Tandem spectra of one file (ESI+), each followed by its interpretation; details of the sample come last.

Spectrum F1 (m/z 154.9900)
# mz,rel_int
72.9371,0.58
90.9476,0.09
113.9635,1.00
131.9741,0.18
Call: Likely inorganic or metal-containing ion. Retention 13.5 min.

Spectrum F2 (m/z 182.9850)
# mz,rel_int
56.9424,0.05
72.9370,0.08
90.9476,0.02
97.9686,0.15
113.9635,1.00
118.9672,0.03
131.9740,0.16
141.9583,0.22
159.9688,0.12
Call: Likely inorganic or metal-containing ion. Retention 13.5 min.

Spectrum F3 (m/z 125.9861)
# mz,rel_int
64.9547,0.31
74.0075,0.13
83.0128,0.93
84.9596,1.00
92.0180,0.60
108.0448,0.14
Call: Likely inorganic or metal-containing ion. This scan alone may not settle the call. Retention 13.5 min.

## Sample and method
Source: Nicotiana benthamiana
Instrument: Q Exactive
Study design: Kava biosynthesis genes were transiently expressed in Nicotiana benthamiana leaves to test kavalactone pathway steps. Leaves received empty vector, single genes or gene combinations, and some were also fed deuterated cinnamic acid.
Genotype: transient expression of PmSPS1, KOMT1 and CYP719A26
Treatment: fed cinnamic acid-d6
Title: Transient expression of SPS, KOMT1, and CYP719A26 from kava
Tags: PmCYP719A26, kava
